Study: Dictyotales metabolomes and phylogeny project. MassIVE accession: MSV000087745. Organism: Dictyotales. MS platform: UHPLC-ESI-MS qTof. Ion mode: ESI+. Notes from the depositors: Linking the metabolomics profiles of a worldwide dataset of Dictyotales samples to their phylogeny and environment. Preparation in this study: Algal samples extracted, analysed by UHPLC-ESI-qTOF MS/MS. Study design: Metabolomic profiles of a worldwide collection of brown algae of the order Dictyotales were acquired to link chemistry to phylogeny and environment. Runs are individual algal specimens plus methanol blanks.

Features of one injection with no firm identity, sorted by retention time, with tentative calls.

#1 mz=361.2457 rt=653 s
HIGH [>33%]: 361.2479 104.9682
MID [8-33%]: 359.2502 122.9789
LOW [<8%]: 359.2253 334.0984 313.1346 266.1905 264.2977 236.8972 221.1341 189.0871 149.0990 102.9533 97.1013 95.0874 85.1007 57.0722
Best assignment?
Small ions: 97.1013 C7H13+, 85.1007 C6H13+.

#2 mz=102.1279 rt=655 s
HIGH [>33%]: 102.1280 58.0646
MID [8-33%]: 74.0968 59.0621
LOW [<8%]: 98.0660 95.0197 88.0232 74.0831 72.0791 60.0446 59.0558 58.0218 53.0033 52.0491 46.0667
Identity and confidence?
Tentatively Triethylamine, CCN(CC)CC (C6H15N, [M+H]+). Class: Organonitrogen compounds. A better scan would help confirm this. Estimated probability 0.59.
Ranked candidates for C6H15N [M+H]+: Triethylamine, CCN(CC)CC: 0.59; not listed: 0.41
Annotated peaks: 102.1280 C6H16N+ precursor; 74.0968 C4H12N+ loss of C2H4; 58.0646 C3H8N+ loss of C3H8

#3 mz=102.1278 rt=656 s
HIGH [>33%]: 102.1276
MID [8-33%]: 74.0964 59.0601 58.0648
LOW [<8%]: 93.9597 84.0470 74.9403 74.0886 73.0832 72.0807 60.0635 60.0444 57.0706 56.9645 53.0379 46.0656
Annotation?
Tentatively Triethylamine, CCN(CC)CC (C6H15N, [M+H]+). A better scan would help confirm this. Estimated probability 0.57.
Ranked candidates for C6H15N [M+H]+: Triethylamine, CCN(CC)CC: 0.57; not listed: 0.43
Annotated peaks: 102.1276 C6H16N+ precursor; 74.0964 C4H12N+ loss of C2H4; 72.0807 C4H10N+ loss of C2H6; 58.0648 C3H8N+ loss of C3H8; 57.0706 C4H9+ loss of C2H7N; 46.0656 C2H8N+ loss of C4H8

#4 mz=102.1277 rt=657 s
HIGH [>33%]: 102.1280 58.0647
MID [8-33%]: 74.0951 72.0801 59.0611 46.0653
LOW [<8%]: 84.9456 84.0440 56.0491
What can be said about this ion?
[M+H]+ of C6H15N, probably Triethylamine, CCN(CC)CC. Class: Organonitrogen compounds. Estimated probability 0.82.
Ranked candidates for C6H15N [M+H]+: Triethylamine, CCN(CC)CC: 0.82; not listed: 0.18
Annotated peaks: 102.1280 C6H16N+ precursor; 72.0801 C4H10N+ loss of C2H6; 58.0647 C3H8N+ loss of C3H8; 46.0653 C2H8N+ loss of C4H8

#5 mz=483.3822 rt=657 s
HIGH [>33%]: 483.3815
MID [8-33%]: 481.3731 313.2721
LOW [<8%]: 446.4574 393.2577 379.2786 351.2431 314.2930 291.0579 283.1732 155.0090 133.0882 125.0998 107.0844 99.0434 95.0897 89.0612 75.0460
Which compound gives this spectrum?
Unknown.

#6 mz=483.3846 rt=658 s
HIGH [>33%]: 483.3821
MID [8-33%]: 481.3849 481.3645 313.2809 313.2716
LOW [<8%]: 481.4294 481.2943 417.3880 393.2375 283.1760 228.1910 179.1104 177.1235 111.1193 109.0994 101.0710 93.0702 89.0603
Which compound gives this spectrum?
Small ions: 101.0710 C4H9N2O+, 93.0702 C7H9+, 89.0603 C4H9O2+.

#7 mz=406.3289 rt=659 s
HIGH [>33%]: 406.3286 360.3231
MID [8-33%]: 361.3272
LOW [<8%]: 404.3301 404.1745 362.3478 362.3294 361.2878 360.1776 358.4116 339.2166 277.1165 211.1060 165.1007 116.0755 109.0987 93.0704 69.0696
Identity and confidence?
Ion formula C25H44NO3+; adduct and structure open. A better scan would help confirm this.

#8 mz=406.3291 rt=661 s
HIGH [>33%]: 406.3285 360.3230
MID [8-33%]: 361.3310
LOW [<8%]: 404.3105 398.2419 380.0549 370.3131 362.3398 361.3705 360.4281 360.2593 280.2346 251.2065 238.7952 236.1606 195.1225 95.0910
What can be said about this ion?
Ion formula C25H44NO3+; adduct and structure open. A better scan would help confirm this.

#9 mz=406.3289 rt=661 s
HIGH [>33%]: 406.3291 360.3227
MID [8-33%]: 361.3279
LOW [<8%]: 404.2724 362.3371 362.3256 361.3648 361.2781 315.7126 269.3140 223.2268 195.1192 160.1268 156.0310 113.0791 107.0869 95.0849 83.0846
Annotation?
Ion formula C25H44NO3+; adduct and structure open. A better scan would help confirm this.

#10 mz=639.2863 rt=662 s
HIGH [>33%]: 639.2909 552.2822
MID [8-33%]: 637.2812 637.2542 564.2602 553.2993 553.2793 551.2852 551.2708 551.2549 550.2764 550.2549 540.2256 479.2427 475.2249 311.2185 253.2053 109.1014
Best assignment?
Small ions: 109.1014 C8H13+.

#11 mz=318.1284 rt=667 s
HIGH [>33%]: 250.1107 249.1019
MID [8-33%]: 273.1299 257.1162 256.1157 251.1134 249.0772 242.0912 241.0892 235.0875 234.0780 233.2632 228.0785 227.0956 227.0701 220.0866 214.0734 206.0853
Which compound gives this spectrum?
Candidate ion formulas, none certain: C16H20N3O2S+ 0.14.

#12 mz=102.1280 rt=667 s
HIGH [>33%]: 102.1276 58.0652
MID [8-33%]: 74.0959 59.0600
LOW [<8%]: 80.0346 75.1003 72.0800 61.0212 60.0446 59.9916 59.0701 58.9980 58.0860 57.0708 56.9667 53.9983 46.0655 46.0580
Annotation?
Tentatively Triethylamine, CCN(CC)CC (C6H15N, [M+H]+). Class: Organonitrogen compounds. A better scan would help confirm this. Estimated probability 0.60.
Ranked candidates for C6H15N [M+H]+: Triethylamine, CCN(CC)CC: 0.60; not listed: 0.40
Annotated peaks: 102.1276 C6H16N+ precursor; 74.0959 C4H12N+ loss of C2H4; 72.0800 C4H10N+ loss of C2H6; 58.0652 C3H8N+ loss of C3H8; 57.0708 C4H9+ loss of C2H7N; 46.0655 C2H8N+ loss of C4H8

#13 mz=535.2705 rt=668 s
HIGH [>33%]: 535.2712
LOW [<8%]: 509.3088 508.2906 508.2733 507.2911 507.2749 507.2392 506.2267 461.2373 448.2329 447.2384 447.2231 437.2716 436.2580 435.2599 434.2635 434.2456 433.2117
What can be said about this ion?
Precursor loses CO to 507.2749, C2H4 to 507.2392.

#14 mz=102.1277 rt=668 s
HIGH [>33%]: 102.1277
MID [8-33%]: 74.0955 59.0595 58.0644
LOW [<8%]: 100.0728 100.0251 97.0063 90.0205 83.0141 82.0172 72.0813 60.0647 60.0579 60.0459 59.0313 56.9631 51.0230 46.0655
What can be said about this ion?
Tentatively Triethylamine, CCN(CC)CC (C6H15N, [M+H]+). Class: Organonitrogen compounds. A better scan would help confirm this. Estimated probability 0.61.
Ranked candidates for C6H15N [M+H]+: Triethylamine, CCN(CC)CC: 0.61; not listed: 0.39
Annotated peaks: 102.1277 C6H16N+ precursor; 74.0955 C4H12N+ loss of C2H4; 72.0813 C4H10N+ loss of C2H6; 58.0644 C3H8N+ loss of C3H8; 46.0655 C2H8N+ loss of C4H8

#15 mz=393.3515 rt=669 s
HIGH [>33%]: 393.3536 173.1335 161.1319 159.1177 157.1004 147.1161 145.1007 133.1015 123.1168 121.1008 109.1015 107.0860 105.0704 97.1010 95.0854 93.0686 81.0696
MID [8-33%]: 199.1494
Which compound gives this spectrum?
Tentative composition C29H45+. Estimated probability 0.77.
Annotated peaks: 393.3536 C29H45+ precursor; 173.1335 C13H17+; 161.1319 C12H17+; 159.1177 C12H15+; 157.1004 C12H13+; 147.1161 C11H15+; 145.1007 C11H13+; 133.1015 C10H13+; 123.1168 C9H15+; 121.1008 C9H13+; 109.1015 C8H13+; 107.0860 C8H11+; 105.0704 C8H9+; 97.1010 C7H13+; 95.0854 C7H11+; 81.0696 C6H9+

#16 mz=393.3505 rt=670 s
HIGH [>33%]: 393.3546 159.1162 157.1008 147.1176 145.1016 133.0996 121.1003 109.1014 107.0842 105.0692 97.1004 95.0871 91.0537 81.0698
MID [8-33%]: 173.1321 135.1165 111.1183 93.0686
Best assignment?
Candidate ion formulas, none certain: C29H45+ 0.67. Assuming C29H45+: fragments: 173.1321 C13H17+, 159.1162 C12H15+, 157.1008 C12H13+, 147.1176 C11H15+, 145.1016 C11H13+, 135.1165 C10H15+, 121.1003 C9H13+, 109.1014 C8H13+, 105.0692 C8H9+, 97.1004 C7H13+, 91.0537 C7H7+, 81.0698 C6H9+.

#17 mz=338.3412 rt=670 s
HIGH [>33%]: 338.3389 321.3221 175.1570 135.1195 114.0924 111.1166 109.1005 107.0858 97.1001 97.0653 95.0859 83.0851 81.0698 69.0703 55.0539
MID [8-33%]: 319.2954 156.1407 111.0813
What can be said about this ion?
Candidate ion formulas, none certain: C22H44NO+ 0.79. If right, neutral C22H43NO, [M+H]+. Assuming C22H44NO+: peaks explained: 111.1166 C8H15+, 111.0813 C7H11O+, 109.1005 C8H13+, 107.0858 C8H11+, 97.1001 C7H13+, 97.0653 C6H9O+, 95.0859 C7H11+, 83.0851 C6H11+, 81.0698 C6H9+, 69.0703 C5H9+, 55.0539 C4H7+.

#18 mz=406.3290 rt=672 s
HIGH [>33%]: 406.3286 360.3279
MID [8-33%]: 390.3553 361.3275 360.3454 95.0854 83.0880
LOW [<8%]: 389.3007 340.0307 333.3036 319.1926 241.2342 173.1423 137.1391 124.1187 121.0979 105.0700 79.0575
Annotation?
Ion formula C23H45NNaO3+; adduct and structure open. This ion alone may not settle the call.

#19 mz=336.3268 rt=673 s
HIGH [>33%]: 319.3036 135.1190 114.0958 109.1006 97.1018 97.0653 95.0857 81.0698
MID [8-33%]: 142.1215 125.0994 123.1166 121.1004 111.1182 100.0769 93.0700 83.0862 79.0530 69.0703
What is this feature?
Likely formula C22H41NO ([M+H]+, ion C22H42NO+). Estimated probability 0.86.
Annotated peaks: 142.1215 C8H16NO+; 123.1166 C9H15+; 121.1004 C9H13+; 109.1006 C8H13+; 97.1018 C7H13+; 97.0653 C6H9O+; 95.0857 C7H11+; 93.0700 C7H9+; 83.0862 C6H11+; 81.0698 C6H9+; 69.0703 C5H9+

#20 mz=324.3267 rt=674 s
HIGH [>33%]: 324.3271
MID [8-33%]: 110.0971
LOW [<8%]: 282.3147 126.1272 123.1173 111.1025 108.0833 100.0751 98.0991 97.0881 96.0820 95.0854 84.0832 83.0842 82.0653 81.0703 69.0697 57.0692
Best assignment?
Tentative composition C21H42NO+. Estimated probability 0.65.
Annotated peaks: 324.3271 C21H42NO+ precursor; 282.3147 C19H40N+ loss of C2H2O; 126.1272 C8H16N+; 123.1173 C9H15+; 110.0971 C7H12N+; 100.0751 C5H10NO+; 95.0854 C7H11+; 82.0653 C5H8N+; 81.0703 C6H9+; 69.0697 C5H9+; 57.0692 C4H9+

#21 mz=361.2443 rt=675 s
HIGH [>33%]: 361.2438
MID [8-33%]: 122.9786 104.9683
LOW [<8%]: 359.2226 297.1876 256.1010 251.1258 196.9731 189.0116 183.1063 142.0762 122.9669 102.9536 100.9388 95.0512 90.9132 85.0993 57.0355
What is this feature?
Unassigned.

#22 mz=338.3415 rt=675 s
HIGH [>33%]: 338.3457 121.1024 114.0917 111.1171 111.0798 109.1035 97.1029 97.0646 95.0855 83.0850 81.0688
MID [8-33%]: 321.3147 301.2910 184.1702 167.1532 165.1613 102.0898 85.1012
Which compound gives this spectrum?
Precursor loses NH3 to 321.3147. Small ions: 114.0917 C6H12NO+, 111.1171 C8H15+, 95.0855 C7H11+, 85.1012 C6H13+, 83.0850 C6H11+.

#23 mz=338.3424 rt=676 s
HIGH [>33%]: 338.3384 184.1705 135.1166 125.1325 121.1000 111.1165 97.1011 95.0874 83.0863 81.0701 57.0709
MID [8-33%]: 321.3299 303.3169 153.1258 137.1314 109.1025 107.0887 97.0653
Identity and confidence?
Tentative composition C22H44NO+. Possibly formed in the source.

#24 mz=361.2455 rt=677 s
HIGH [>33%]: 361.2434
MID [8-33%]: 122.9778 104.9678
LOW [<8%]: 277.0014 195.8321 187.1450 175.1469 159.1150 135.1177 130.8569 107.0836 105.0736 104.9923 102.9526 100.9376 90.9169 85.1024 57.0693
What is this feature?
Small ions: 135.1177 C10H15+, 57.0693 C4H9+.

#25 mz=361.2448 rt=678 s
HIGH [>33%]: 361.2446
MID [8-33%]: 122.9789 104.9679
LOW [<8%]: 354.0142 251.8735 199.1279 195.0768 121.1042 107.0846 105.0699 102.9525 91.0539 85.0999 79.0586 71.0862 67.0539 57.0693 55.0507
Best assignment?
Small ions: 105.0699 C8H9+, 91.0539 C7H7+, 71.0862 C5H11+, 67.0539 C5H7+, 57.0693 C4H9+.
